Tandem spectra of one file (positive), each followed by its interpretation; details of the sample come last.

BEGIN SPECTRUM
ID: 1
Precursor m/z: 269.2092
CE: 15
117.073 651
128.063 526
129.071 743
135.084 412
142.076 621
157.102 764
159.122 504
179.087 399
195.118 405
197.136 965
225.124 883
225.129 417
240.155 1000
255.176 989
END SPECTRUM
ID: Formula: undetermined. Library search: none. It comes off at 8.7 min.

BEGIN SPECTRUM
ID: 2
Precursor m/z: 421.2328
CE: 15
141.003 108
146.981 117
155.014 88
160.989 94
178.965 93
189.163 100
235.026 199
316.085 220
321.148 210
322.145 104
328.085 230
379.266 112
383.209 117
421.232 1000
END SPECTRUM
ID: Ion formula probably C18H39NaO7P+. This scan alone may not settle the call. It comes off at 8.8 min.

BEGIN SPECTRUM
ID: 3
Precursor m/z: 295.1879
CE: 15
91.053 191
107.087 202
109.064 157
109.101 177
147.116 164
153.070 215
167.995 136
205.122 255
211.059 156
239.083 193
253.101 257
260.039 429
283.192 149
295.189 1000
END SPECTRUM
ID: By mass alone: 107.087 C8H11+. Formula: undetermined. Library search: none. It comes off at 8.8 min.

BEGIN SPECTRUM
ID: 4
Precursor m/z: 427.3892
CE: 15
324.326 1000 (C21H42NO+ (C4H9NO2 lost))
325.330 230
END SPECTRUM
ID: [M+H]+ of C25H50N2O3; a weak lead is carboxymethyl-dimethyl-[3-(octadecanoylamino)propyl]azanium, CCCCCCCCCCCCCCCCCC(=O)NCCC[N+](C)(C)CC(=O)[O-] or something close to it. (p = 0.69). It comes off at 8.9 min.
Chance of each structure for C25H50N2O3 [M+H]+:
carboxymethyl-dimethyl-[3-(octadecanoylamino)propyl]azanium, CCCCCCCCCCCCCCCCCC(=O)NCCC[N+](C)(C)CC(=O)[O-], p=69%
CC(C)CCCCCCCCCCCCCCC(=O)NCCC[N+](C)(C)CC(=O)[O-], p=6%
not listed, p=25%

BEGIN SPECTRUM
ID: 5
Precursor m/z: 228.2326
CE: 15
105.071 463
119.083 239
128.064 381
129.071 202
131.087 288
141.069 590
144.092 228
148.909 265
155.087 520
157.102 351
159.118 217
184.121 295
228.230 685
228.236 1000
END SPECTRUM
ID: Formula: undetermined. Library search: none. It comes off at 9.0 min.

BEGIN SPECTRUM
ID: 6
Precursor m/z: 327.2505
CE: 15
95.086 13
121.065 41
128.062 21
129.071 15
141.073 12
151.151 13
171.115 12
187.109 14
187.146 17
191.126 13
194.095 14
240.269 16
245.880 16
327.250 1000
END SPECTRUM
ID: By mass alone: 95.086 C7H11+. Formula: undetermined. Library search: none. It comes off at 9.0 min.

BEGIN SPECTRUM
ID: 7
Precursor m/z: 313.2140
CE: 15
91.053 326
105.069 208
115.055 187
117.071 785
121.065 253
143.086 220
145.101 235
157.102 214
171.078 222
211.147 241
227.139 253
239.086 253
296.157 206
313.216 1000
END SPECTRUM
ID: By mass alone: 117.071 C9H9+. Formula: undetermined. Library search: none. It comes off at 9.0 min.

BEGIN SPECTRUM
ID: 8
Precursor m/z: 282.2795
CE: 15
67.054 515 (C5H7+)
91.054 743 (C7H7+ (C11H29NO lost))
93.069 750 (C7H9+ (C11H27NO lost))
95.086 1000 (C7H11+ (C11H25NO lost))
97.065 706 (C6H9O+ (C12H27N lost))
107.086 865 (C8H11+ (C10H25NO lost))
109.101 571 (C8H13+ (C10H23NO lost))
111.083 354
121.101 456 (C9H13+ (C9H23NO lost))
139.112 445 (C9H15O+ (C9H21N lost))
141.072 515
149.097 618
149.133 465 (C11H17+ (C7H19NO lost))
240.268 529 (C16H34N+ (C2H2O lost))
END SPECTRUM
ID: Ion formula probably C18H36NO+. (p = 0.59). It comes off at 9.0 min.

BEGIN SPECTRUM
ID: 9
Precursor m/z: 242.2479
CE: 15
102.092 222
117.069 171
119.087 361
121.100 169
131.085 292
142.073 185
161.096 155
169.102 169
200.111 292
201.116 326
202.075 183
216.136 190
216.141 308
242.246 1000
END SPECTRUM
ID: Formula: undetermined. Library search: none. It comes off at 9.2 min.

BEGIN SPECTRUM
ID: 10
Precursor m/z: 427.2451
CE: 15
83.050 24 (C5H7O+)
167.105 42 (C8H16NaO2+)
171.007 45
189.016 36 (C8H6NaO4+)
301.142 196 (C16H22NaO4+ (C8H14O lost))
302.147 25
315.121 94 (C16H20NaO5+ (C8H16 lost))
315.157 66 (C17H24NaO4+ (C7H12O lost))
316.126 30
317.133 45
317.141 27
324.325 31
327.078 75
427.246 1000 (C24H36NaO5+ precursor)
END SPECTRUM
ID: Ion formula probably C24H36NaO5+. This spectrum alone may not be enough to confirm it. (p = 0.56). It comes off at 9.3 min.
Chance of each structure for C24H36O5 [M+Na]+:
CCCCC(CC)COC(=O)c1ccccc1C(=O)OCC(CC)CCC(C)=O (in silico), p=7%
2-O-octanoyl 1-O-octyl benzene-1,2-dicarboxylate, CCCCCCCCOC(=O)c1ccccc1C(=O)OC(=O)CCCCCCC, p=6%
not listed, p=87%

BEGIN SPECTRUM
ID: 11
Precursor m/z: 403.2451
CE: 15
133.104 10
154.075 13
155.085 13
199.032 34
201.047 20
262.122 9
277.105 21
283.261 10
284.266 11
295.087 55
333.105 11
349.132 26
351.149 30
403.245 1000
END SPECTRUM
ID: Formula: undetermined. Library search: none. It comes off at 9.4 min.

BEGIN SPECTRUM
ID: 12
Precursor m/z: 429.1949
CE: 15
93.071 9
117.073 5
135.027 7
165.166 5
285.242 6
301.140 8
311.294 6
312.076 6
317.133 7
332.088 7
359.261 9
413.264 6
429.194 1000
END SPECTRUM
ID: Ion formula C26H31NaO2P+; adduct and structure open. This ion alone may not settle the call. It comes off at 9.4 min.

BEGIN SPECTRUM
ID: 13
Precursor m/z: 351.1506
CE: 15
122.975 41
124.991 46
153.070 75
154.078 567
155.086 126
170.997 54
201.046 479
202.050 92
295.088 1000 (C18H16O2P+ (C4H8 lost))
296.091 245
311.256 240
351.152 254 (C22H24O2P+ precursor)
END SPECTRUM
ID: Ion formula probably C22H24O2P+. (p = 0.58). It comes off at 9.4 min.
Chance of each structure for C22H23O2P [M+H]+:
4-tert-butylphenyl diphenylphosphinate, CC(C)(C)c1ccc(OP(=O)(c2ccccc2)c2ccccc2)cc1, p=38%
2-tert-butyl-6-diphenylphosphorylphenol, CC(C)(C)c1cccc(P(=O)(c2ccccc2)c2ccccc2)c1O, p=7%
not listed, p=55%

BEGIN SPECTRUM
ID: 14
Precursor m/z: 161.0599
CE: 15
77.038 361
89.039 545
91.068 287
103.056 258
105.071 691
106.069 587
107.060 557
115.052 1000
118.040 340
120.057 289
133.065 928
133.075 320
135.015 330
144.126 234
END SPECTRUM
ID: Ion formula C10H9O2+; adduct and structure open. It comes off at 9.4 min.

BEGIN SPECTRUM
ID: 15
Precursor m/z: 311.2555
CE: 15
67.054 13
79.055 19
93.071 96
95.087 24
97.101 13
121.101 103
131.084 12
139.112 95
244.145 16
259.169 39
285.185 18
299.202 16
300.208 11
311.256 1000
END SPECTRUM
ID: By mass alone: 97.101 C7H13+, 95.087 C7H11+, 93.071 C7H9+, 79.055 C6H7+. Ranked ion formulas (unconfirmed): C19H35O3+ (59% of fragment height). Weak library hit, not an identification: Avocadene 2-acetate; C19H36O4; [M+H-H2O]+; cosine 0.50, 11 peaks. It comes off at 9.5 min.

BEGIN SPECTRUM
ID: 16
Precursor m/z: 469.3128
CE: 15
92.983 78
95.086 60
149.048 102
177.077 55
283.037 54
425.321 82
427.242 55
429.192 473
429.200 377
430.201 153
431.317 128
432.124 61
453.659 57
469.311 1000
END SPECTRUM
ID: By mass alone: 95.086 C7H11+. Formula: undetermined. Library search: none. It comes off at 9.5 min.

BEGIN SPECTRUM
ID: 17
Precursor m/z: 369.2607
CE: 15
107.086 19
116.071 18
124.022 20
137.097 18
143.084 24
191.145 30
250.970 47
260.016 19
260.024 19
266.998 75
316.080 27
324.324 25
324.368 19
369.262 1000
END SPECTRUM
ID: By mass alone: 116.071 C5H10NO2+. Formula: undetermined. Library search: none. It comes off at 9.6 min.

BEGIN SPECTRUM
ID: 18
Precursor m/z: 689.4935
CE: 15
337.275 8
351.215 25
353.229 165
354.234 27
357.203 67 (C20H30NaO4+)
358.208 17
407.240 8 (C21H36NaO6+)
409.255 72 (C21H38NaO6+)
410.260 16
689.494 1000 (C39H70NaO8+ precursor)
END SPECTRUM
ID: Ion formula probably C39H70NaO8+. It comes off at 9.6 min.

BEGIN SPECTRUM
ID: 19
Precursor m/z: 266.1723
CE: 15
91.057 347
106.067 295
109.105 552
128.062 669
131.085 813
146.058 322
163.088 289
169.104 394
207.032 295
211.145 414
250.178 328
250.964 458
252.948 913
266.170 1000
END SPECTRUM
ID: Formula: undetermined. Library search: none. It comes off at 9.6 min.

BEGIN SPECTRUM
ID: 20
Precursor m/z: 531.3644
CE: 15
67.055 6 (C5H7+)
83.087 9 (C6H11+)
195.098 52
215.125 6 (C9H20NaO4+)
229.143 6
245.227 8
250.059 7
251.125 24 (C12H20NaO4+)
337.273 37
338.276 9
339.283 5
339.290 10
360.259 8
531.364 1000 (C30H52NaO6+ precursor)
END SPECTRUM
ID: Ion formula C30H52NaO6+; adduct and structure open. (p = 0.99). It comes off at 9.7 min.

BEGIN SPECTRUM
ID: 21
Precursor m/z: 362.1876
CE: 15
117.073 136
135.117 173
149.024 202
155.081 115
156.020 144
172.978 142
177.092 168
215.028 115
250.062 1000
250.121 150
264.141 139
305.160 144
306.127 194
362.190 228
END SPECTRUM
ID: Neutral losses: C4H8 to 306.127. Formula: undetermined. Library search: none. It comes off at 9.8 min.

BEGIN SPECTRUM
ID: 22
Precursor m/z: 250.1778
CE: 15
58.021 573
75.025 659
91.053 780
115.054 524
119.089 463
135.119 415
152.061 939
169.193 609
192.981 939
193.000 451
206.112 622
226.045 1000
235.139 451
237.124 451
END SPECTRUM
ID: Formula: undetermined. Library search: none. It comes off at 9.8 min.

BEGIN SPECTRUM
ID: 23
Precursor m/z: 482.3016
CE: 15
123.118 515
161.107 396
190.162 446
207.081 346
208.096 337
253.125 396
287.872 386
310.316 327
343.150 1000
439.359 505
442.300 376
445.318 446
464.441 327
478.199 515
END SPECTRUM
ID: By mass alone: 123.118 C9H15+. Formula: undetermined. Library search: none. The spectrum may be mixed. It comes off at 10.1 min.

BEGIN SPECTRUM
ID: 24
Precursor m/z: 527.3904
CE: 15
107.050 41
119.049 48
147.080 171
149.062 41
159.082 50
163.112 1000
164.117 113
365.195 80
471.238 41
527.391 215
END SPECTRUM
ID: Ranked ion formulas (unconfirmed): C28H56NaO7+ (71% of fragment height). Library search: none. It comes off at 10.2 min.

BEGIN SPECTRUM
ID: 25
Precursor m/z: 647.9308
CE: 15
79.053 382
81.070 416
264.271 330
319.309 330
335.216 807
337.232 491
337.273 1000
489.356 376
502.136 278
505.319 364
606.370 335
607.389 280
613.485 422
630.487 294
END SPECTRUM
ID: By mass alone: 81.070 C6H9+. Formula: undetermined. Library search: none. It comes off at 10.4 min.

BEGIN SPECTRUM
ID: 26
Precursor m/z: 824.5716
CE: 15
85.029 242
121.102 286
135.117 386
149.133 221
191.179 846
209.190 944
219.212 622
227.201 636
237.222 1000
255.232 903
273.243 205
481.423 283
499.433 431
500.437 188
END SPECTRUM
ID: By mass alone: 121.102 C9H13+, 85.029 C4H5O2+. Formula: undetermined. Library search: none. It comes off at 10.5 min.

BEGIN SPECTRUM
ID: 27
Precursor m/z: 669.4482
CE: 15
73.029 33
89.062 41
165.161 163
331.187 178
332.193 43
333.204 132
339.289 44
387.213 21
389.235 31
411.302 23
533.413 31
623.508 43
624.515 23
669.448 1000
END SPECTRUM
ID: By mass alone: 89.062 C4H9O2+, 73.029 C3H5O2+. Formula: undetermined. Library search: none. It comes off at 10.7 min.

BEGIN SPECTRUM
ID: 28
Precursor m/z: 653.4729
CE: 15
119.086 7 (C9H11+)
277.216 8
284.298 8
317.208 186 (C18H30NaO3+)
318.215 17
319.226 39
339.288 13
373.235 58 (C21H34NaO4+)
374.239 12
375.252 16
579.568 15
617.114 13
624.159 9
653.474 1000 (C39H66NaO6+ precursor)
END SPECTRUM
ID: Ion formula probably C39H66NaO6+. It comes off at 10.7 min.

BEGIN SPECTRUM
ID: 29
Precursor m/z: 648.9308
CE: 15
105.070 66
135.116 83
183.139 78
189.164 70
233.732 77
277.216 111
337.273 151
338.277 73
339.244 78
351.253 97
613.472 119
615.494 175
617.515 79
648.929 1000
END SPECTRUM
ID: By mass alone: 105.070 C8H9+. Formula: undetermined. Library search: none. The spectrum may be mixed. It comes off at 10.8 min.

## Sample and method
Instrument: Waters SYNAPT G2-S
